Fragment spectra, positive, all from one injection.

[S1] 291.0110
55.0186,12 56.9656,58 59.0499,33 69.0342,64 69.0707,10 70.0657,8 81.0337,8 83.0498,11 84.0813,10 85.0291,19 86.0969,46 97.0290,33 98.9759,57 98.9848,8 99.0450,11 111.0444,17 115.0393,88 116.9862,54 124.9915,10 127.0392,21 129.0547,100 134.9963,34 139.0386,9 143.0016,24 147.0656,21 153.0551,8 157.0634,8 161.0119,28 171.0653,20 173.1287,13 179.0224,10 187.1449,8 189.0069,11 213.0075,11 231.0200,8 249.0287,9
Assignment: Low-mass fragments fit 97.0290 C5H5O2+, 86.0969 C5H12N+, 85.0291 C4H5O2+, 84.0813 C5H10N+, 83.0498 C5H7O+, 81.0337 C5H5O+, 70.0657 C4H8N+, 69.0707 C5H9+, 69.0342 C4H5O+, 59.0499 C3H7O+, 55.0186 C3H3O+. Energy setting: 27.5.

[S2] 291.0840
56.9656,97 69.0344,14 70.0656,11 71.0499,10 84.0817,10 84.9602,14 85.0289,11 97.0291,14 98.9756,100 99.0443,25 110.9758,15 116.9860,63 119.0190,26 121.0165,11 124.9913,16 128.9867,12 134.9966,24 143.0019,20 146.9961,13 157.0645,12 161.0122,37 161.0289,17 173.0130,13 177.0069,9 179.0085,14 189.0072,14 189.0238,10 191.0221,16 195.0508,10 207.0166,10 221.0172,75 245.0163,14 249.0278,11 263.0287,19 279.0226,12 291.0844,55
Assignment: Low-mass fragments fit 99.0443 C5H7O2+, 97.0291 C5H5O2+, 85.0289 C4H5O2+, 71.0499 C4H7O+, 70.0656 C4H8N+. Energy setting: 27.5.

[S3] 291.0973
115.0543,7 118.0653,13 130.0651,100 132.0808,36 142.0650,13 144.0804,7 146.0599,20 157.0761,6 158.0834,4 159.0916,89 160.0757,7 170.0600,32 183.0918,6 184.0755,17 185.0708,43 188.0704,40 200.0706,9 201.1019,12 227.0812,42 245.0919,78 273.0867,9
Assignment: Tentatively Malonyltryptophan, O=C(O)CC(=O)NC(Cc1c[nH]c2ccccc12)C(=O)O (C14H14N2O5, [M+H]+). Class: Carboxylic acids and derivatives. Confidence 0.68. Energy setting: 27.5.
Chance of each structure for C14H14N2O5 [M+H]+: Malonyltryptophan, O=C(O)CC(=O)NC(Cc1c[nH]c2ccccc12)C(=O)O (0.68); none of these (0.32)
Peaks: 273.0867 = C14H13N2O4+; 245.0919 = C13H13N2O3+; 227.0812 = C13H11N2O2+; 201.1019 = C12H13N2O+; 200.0706 = C12H10NO2+; 188.0704 = C11H10NO2+; 185.0708 = C11H9N2O+; 184.0755 = C12H10NO+; 183.0918 = C12H11N2+; 170.0600 = C11H8NO+; 160.0757 = C10H10NO+; 159.0916 = C10H11N2+; 157.0761 = C10H9N2+; 146.0599 = C9H8NO+; 144.0804 = C10H10N+; 142.0650 = C10H8N+; 132.0808 = C9H10N+; 130.0651 = C9H8N+; 118.0653 = C8H8N+; 115.0543 = C9H7+

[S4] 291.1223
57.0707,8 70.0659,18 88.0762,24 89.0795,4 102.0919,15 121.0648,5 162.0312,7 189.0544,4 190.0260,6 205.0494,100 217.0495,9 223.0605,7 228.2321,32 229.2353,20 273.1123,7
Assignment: Low-mass fragments fit 121.0648 C8H9O+, 102.0919 C5H12NO+, 88.0762 C4H10NO+, 70.0659 C4H8N+, 57.0707 C4H9+. Energy setting: 27.5.

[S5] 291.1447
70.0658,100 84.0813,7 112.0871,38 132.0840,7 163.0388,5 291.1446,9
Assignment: Formula candidates: C14H19N4O3+ 0.87. The first would be C14H18N4O3 as [M+H]+. Assuming C14H19N4O3+: assigned ions: 163.0388 C9H7O3+, 112.0871 C5H10N3+, 84.0813 C5H10N+, 70.0658 C4H8N+. Energy setting: 27.5.

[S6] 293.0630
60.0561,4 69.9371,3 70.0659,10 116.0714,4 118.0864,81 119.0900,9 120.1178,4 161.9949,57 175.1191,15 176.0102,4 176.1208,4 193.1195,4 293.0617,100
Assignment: Low-mass fragments fit 118.0864 C5H12NO2+, 70.0659 C4H8N+. Energy setting: 27.5.

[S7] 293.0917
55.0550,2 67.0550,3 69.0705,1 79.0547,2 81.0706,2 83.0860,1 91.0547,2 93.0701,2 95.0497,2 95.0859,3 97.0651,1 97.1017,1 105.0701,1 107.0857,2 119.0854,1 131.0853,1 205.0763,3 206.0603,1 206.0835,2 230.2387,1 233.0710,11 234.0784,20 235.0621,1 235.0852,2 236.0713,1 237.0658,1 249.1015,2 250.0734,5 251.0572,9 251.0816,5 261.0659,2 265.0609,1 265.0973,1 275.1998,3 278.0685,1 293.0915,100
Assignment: C17H13N2O3+; most likely C17H12N2O3 as [M+H]+. No structure assigned. Confidence 0.82. Energy setting: 27.5.
Peaks: 293.0915 = C17H13N2O3+ precursor; 265.0973 = C16H13N2O2+; 265.0609 = C15H9N2O3+; 261.0659 = C16H9N2O2+; 251.0816 = C15H11N2O2+; 251.0572 = C15H9NO3+•; 250.0734 = C15H10N2O2+•; 249.1015 = C16H13N2O+; 237.0658 = C14H9N2O2+; 236.0713 = C15H10NO2+; 234.0784 = C15H10N2O+•; 233.0710 = C15H9N2O+; 206.0603 = C14H8NO+; 205.0763 = C14H9N2+; 95.0497 = C6H7O+; 91.0547 = C7H7+; 79.0547 = C6H7+; 67.0550 = C5H7+

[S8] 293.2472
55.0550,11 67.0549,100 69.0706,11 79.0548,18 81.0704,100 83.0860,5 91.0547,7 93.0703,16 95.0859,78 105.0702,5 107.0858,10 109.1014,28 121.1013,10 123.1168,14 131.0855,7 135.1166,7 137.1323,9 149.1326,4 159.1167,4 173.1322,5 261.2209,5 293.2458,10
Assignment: A weak lead: FA 18:3 methyl ester, C19H32O2, [M+H]+. Confidence 0.59. Energy setting: 27.5.
Peaks: 293.2458 = C19H33O2+ precursor; 261.2209 = C18H29O+; 159.1167 = C12H15+; 149.1326 = C11H17+; 137.1323 = C10H17+; 135.1166 = C10H15+; 131.0855 = C10H11+; 123.1168 = C9H15+; 121.1013 = C9H13+; 109.1014 = C8H13+; 107.0858 = C8H11+; 105.0702 = C8H9+; 95.0859 = C7H11+; 93.0703 = C7H9+; 91.0547 = C7H7+; 83.0860 = C6H11+; 81.0704 = C6H9+; 79.0548 = C6H7+; 69.0706 = C5H9+; 67.0549 = C5H7+; 55.0550 = C4H7+

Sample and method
Study organism: Clematis chinensis
Mass spectrometer: Q Exactive
Data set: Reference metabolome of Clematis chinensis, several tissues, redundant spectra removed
